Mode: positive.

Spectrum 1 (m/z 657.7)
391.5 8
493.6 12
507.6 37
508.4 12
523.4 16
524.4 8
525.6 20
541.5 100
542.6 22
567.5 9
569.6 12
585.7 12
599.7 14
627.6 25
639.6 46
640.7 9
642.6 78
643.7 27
Reads as inorganic or metal-containing ion. Eluted at 996 s.

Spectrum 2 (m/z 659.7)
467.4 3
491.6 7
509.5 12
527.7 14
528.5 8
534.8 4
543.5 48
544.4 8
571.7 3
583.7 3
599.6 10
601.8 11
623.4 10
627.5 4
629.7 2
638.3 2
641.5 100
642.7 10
Reads as inorganic or metal-containing ion. Eluted at 1030 s.

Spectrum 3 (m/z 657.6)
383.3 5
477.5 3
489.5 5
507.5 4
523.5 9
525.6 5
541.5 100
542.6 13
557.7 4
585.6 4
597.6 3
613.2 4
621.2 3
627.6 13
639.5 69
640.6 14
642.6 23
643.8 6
Reads as inorganic or metal-containing ion. Eluted at 1058 s.

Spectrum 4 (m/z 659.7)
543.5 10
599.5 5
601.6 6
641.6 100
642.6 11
Reads as inorganic or metal-containing ion. Eluted at 1060 s.

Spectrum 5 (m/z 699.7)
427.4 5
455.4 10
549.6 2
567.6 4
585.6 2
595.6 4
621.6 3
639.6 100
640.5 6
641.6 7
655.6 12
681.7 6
Reads as inorganic or metal-containing ion. Eluted at 1077 s.

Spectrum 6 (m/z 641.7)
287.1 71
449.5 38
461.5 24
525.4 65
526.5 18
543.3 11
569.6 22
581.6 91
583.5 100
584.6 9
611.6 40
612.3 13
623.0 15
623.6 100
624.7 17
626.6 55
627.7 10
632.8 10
Reads as inorganic or metal-containing ion. Eluted at 1085 s.

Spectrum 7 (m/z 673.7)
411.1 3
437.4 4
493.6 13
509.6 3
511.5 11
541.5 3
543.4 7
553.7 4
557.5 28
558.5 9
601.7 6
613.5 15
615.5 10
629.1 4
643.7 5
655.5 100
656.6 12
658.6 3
Reads as inorganic or metal-containing ion. Eluted at 1107 s.

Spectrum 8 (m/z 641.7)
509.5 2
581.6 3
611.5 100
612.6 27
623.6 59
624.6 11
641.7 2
Reads as inorganic or metal-containing ion. Eluted at 1125 s.

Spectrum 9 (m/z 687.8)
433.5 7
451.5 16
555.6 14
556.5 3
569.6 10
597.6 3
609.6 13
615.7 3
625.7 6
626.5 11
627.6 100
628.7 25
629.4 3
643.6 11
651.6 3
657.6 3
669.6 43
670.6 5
Reads as inorganic or metal-containing ion. Eluted at 1133 s.

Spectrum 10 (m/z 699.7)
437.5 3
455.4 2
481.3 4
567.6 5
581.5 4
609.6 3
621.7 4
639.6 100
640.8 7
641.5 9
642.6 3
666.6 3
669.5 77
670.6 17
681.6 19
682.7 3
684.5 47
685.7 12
Reads as inorganic or metal-containing ion. Eluted at 1154 s.

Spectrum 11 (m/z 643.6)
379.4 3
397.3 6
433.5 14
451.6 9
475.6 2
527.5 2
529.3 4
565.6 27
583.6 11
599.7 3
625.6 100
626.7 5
Reads as inorganic or metal-containing ion. Eluted at 1155 s.

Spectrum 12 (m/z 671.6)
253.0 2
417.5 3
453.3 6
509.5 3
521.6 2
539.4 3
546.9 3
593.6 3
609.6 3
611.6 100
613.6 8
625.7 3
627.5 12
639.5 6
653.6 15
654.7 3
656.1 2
Reads as inorganic or metal-containing ion. Eluted at 1158 s.

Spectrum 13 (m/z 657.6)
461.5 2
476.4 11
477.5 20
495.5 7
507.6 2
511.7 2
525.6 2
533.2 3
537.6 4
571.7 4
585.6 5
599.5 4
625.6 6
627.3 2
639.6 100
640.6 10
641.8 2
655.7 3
Reads as inorganic or metal-containing ion. Eluted at 1158 s.

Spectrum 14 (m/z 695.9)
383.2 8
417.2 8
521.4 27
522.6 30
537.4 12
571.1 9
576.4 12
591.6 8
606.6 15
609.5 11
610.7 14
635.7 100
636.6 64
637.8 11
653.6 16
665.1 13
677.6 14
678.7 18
Reads as inorganic or metal-containing ion. Eluted at 1159 s.

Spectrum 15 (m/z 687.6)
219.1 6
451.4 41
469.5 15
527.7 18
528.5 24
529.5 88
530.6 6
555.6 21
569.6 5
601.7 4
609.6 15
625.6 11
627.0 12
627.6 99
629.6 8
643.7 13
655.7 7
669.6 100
Reads as inorganic or metal-containing ion. Eluted at 1170 s.

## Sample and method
Species: Actaea racemosa
Acquired on: LTQ XL
Sample: material: seed extract
Project: Analysis of botanicals and botanical supplements by LC-MS/MS-based molecular networking: approaches for annotating plant metabolites and authentication
Repository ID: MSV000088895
